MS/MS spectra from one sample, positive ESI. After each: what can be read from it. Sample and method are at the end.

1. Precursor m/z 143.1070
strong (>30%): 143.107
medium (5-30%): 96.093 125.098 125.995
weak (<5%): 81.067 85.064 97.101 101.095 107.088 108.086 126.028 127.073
Fragments: 97.101 C7H13+, 85.064 C5H9O+. Likely formula C8H14O2 ([M+H]+, ion C8H15O2+). It comes off at 284 s.

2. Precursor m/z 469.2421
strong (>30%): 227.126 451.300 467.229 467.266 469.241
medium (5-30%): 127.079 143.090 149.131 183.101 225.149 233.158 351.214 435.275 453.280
Ion formula probably C22H38NaO9+. This ion alone may not settle the call. It comes off at 288 s.

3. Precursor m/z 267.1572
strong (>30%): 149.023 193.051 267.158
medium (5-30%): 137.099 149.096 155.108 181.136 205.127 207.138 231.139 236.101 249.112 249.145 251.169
Ion formula probably C13H24NaO4+. This scan alone may not settle the call. Some main peaks are unassigned, so the spectrum may be mixed. It comes off at 278 s.

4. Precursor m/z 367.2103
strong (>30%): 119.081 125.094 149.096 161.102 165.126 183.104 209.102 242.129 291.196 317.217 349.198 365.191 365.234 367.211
Ion formula probably C20H31O6+. This scan alone may not settle the call. Some main peaks are unassigned, so the spectrum may be mixed. It comes off at 286 s.

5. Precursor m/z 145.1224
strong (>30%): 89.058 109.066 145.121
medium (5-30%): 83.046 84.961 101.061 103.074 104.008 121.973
The ion is C8H17O2+. This scan alone may not settle the call. It comes off at 294 s.

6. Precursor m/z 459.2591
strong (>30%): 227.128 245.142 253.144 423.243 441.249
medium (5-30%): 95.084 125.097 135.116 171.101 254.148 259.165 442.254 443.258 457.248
Ion formula probably C23H39O9+. The call may need more than this one scan. It comes off at 302 s.

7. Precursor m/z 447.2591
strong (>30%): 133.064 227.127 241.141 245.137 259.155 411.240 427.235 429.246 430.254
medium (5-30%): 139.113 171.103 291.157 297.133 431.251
Ion formula probably C22H39O9+. It comes off at 290 s.

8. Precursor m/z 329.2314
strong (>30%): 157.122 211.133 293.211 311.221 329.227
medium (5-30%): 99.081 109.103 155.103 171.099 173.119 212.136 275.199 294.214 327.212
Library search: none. Formula candidates: C18H33O5+, score 0.88. The first would be C18H32O5 as [M+H]+. If C18H33O5+: assigned ions: 311.221 C18H31O4+, 293.211 C18H29O3+, 211.133 C12H19O3+. Losses from the precursor: H2O to 311.221, 2 H2O to 293.211, 3 H2O to 275.199. It comes off at 280 s.

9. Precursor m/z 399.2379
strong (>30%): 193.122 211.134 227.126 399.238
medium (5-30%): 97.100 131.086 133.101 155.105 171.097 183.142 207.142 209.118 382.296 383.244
Fragment formulas: 211.134 C12H19O3+, 209.118 C12H17O3+, 193.122 C12H17O2+. Ion formula probably C21H35O7+. It comes off at 295 s.

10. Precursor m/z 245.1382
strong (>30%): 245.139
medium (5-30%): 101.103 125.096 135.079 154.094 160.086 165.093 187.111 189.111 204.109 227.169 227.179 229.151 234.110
Fragments: 189.111 C9H17O4+, 125.096 C8H13O+. Ion formula probably C12H21O5+. Possibly formed in the source. Some main peaks are unassigned, so the spectrum may be mixed. It comes off at 278 s.

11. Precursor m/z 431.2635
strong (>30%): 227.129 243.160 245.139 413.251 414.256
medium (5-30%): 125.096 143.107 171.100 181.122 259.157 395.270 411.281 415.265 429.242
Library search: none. No confident formula. Losses from the precursor: H2O to 413.251. By mass alone: 143.107 C8H15O2+. It comes off at 302 s.

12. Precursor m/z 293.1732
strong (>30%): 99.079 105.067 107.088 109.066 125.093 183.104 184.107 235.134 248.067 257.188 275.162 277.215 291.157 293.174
Assigned ions: 275.162 C15H24NaO3+, 125.093 C6H14NaO+, 109.066 C7H9O+. Ion formula probably C15H26NaO4+. It comes off at 277 s.

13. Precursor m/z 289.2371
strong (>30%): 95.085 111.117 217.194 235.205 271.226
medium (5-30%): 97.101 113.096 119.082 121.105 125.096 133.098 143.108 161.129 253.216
Fragments: 235.205 C16H27O+, 95.085 C7H11+. The ion is C16H33O4+. It comes off at 281 s.

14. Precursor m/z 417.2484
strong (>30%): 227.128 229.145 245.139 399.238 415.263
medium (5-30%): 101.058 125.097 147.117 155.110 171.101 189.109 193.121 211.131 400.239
Main product ions: 399.238 C21H35O7+, 245.139 C12H21O5+, 229.145 C12H21O4+, 227.128 C12H19O4+, 171.101 C9H15O3+, 147.117 C11H15+. The ion is C21H37O8+. It comes off at 293 s.

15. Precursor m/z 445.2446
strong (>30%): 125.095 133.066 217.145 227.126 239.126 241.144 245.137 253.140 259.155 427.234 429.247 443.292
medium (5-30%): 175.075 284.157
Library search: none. No confident formula. Losses from the precursor: H2O to 427.234. It comes off at 287 s.

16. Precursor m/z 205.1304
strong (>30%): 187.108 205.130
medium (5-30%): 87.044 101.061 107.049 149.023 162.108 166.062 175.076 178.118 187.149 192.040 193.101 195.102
Ion formula probably C10H18N2NaO+. This ion alone may not settle the call. Some main peaks are unassigned, so the spectrum may be mixed. It comes off at 291 s.

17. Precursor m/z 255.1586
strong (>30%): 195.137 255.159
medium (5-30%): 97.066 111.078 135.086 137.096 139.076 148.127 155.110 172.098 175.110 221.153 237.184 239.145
The ion is C14H23O4+. This scan alone may not settle the call. Some main peaks are unassigned, so the spectrum may be mixed. It comes off at 286 s.

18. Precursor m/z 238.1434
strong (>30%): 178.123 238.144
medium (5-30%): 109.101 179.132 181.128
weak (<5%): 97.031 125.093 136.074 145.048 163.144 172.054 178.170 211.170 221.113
Peaks explained: 178.123 C11H16NO+, 109.101 C8H13+. Ion formula probably C13H20NO3+. Estimated probability 0.80. It comes off at 284 s.

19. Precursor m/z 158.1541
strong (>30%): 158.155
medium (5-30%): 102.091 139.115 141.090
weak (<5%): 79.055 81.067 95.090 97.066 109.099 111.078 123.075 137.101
Peaks explained: 102.091 C5H12NO+, 79.055 C6H7+. Likely formula C9H19NO ([M+H]+, ion C9H20NO+). It comes off at 278 s.

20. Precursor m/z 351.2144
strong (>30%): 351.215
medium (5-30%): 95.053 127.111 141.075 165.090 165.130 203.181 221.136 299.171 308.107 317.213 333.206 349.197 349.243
Ion formula probably C20H31O5+. This scan alone may not settle the call. It comes off at 288 s.

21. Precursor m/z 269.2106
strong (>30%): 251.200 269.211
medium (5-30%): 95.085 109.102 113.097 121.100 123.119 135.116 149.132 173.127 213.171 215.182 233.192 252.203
Fragments: 251.200 C16H27O2+, 149.132 C11H17+, 135.116 C10H15+, 113.097 C7H13O+, 109.102 C8H13+, 95.085 C7H11+. Ion formula probably C16H29O3+. It comes off at 291 s.

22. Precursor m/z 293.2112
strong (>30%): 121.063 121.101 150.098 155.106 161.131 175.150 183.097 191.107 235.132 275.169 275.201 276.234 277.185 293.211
Main product ions: 275.201 C18H27O2+, 235.132 C14H19O3+, 191.107 C12H15O2+, 155.106 C9H15O2+, 121.101 C9H13+. Ion formula probably C18H29O3+. Some main peaks are unassigned, so the spectrum may be mixed. It comes off at 280 s.

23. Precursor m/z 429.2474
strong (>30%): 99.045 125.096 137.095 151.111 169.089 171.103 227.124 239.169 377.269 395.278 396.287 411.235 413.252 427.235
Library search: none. No confident formula. Losses from the precursor: H2O to 411.235. By mass alone: 99.045 C5H7O2+. It comes off at 290 s.

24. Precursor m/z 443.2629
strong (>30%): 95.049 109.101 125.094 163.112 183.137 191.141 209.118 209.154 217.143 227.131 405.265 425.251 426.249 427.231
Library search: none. Formula candidates: C22H36N4NaO4+, score 0.09. Losses from the precursor: H2O to 425.251. By mass alone: 109.101 C8H13+. It comes off at 291 s.

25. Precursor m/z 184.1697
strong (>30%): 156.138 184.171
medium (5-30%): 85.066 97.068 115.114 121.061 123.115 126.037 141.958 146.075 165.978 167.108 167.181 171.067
Main product ions: 156.138 C9H18NO+, 85.066 C5H9O+. Likely formula C11H21NO ([M+H]+, ion C11H22NO+). It comes off at 291 s.

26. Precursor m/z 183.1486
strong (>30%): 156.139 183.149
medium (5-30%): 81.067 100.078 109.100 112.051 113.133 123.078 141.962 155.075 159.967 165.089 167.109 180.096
Ion formula probably C10H19N2O+. This scan alone may not settle the call. It comes off at 286 s.

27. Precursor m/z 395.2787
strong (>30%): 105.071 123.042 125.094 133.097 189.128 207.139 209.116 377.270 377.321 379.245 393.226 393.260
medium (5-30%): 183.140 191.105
The ion is C23H39O5+. This scan alone may not settle the call. It comes off at 301 s.

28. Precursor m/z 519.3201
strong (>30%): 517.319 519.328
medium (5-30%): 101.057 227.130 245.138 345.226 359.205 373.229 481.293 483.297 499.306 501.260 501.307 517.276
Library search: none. No confident formula. Losses from the precursor: H2O to 501.307, 2 H2O to 483.297. It comes off at 297 s.

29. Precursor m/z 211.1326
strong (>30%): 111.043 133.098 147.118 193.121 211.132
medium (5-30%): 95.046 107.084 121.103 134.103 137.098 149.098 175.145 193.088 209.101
Assigned ions: 193.121 C12H17O2+, 111.043 C6H7O2+. The ion is C12H19O3+. Some main peaks are unassigned, so the spectrum may be mixed. It comes off at 285 s.

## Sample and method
Listed for the study as a whole: Homo sapiens, environmental samples
Mass spectrometer: maXis
Preparation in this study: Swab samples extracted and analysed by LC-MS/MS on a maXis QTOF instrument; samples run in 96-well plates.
Material: house floor surface
Study: Amazon skin and environmental samples
